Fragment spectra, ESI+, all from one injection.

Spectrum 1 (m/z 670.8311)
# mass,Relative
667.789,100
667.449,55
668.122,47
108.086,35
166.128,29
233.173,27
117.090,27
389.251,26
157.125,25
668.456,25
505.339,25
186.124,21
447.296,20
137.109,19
Small ions: 137.109 C8H13N2+. Retention time: 690 s.

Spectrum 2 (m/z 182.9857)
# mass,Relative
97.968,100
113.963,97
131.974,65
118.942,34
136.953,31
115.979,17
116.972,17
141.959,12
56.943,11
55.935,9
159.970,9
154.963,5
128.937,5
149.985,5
Reads as inorganic or metal-containing ion. (p = 0.80). Retention time: 744 s.

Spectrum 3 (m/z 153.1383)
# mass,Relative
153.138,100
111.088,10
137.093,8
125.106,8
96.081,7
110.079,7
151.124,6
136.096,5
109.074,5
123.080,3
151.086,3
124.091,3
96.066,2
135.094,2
Composition C9H17N2+; not identified further. Retention time: 731 s.

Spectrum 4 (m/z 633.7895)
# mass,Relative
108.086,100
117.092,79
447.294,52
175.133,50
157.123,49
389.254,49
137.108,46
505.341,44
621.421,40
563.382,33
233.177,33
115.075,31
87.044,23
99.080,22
Small ions: 87.044 C4H7O2+. Retention time: 653 s.

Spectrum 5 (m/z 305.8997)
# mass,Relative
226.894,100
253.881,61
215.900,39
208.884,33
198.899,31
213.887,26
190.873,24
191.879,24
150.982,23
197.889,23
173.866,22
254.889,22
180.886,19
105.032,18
Reads as inorganic or metal-containing ion. (p = 0.80). Retention time: 742 s.

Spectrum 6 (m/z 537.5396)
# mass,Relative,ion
282.282,100,C18H36NO+
299.308,29,C18H39N2O+
283.287,21,
426.799,20,
336.806,17,
381.803,17,
281.298,14,C18H37N2+
535.328,12,
489.805,9,
354.814,9,
318.796,8,
309.821,7,
363.789,7,
444.809,6,
Tentatively N-[2-(hexadecanoylamino)ethyl]hexadecanamide, CCCCCCCCCCCCCCCC(=O)NCCNC(=O)CCCCCCCCCCCCCCC or a related isomer (C34H68N2O2, [M+H]+). Likely class: Fatty Acyls. (p = 0.65). Retention time: 676 s.
Candidates for C34H68N2O2 [M+H]+, with the chance of each: N-[2-(hexadecanoylamino)ethyl]hexadecanamide, CCCCCCCCCCCCCCCC(=O)NCCNC(=O)CCCCCCCCCCCCCCC (0.65); none of these (0.35)

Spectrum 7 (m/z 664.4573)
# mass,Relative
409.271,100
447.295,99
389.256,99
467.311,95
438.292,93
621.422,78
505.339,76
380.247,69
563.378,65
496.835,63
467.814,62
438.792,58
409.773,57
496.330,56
Best ion formula, uncertain: C42H64O4P+. The selected precursor is its M+1 isotope peak. Retention time: 670 s.

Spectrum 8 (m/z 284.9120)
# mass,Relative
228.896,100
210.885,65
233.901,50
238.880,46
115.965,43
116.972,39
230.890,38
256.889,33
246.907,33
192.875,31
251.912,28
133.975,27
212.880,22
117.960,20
Reads as inorganic or metal-containing ion. (p = 0.80). Retention time: 695 s.

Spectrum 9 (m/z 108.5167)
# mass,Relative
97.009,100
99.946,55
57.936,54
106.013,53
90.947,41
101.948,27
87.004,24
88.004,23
Reads as inorganic or metal-containing ion. A better scan would help confirm this. (p = 0.72). Retention time: 734 s.

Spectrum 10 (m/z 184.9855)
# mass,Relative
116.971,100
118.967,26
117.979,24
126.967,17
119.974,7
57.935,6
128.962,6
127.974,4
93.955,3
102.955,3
Reads as inorganic or metal-containing ion. (p = 0.80). Retention time: 733 s.

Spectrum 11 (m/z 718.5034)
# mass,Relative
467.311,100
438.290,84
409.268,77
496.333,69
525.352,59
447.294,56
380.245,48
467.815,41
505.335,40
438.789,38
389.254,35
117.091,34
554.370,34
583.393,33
Ranked ion formulas (unconfirmed): C38H73NO9P+, score 0.13. Retention time: 725 s.

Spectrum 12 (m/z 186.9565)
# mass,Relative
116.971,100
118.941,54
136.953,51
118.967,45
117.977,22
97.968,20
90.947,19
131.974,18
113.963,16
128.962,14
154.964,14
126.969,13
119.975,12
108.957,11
Reads as inorganic or metal-containing ion. (p = 0.80). Retention time: 742 s.

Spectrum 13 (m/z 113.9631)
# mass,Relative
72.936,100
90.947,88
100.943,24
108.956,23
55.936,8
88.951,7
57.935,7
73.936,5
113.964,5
Reads as inorganic or metal-containing ion. (p = 0.80). Retention time: 743 s.

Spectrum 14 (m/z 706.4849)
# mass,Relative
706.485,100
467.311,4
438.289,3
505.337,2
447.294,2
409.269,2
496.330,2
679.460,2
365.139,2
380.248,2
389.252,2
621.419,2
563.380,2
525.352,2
Ranked ion formulas (unconfirmed): C40H68NO9+, score 0.08. Retention time: 707 s.

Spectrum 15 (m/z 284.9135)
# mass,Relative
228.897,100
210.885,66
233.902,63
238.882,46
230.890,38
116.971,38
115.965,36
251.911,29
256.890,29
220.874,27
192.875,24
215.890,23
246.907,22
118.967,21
Reads as inorganic or metal-containing ion. (p = 0.80). Retention time: 663 s.

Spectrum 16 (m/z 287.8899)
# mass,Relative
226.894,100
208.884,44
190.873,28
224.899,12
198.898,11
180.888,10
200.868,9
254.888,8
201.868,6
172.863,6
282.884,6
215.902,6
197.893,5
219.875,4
Reads as inorganic or metal-containing ion. (p = 0.80). Retention time: 748 s.

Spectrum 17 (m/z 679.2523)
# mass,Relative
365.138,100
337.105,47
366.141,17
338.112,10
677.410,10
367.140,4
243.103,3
Ranked ion formulas (unconfirmed): C40H39O10+, score 0.14; C38H40NaO10+, score 0.09. Retention time: 719 s.

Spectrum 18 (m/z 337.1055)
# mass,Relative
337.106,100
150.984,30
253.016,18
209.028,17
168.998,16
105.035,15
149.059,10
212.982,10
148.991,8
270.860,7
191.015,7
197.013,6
Best ion formula, uncertain: C18H18NaO5+. Retention time: 746 s.

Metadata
Species: Homo sapiens
Mass spectrometer: maXis
Preparation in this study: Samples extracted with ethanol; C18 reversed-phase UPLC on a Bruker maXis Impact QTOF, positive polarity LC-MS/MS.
Run details: clinical group: healthy late preterm infant; material: skin swab; method: C18 RP-UPLC maXis Impact positive mode
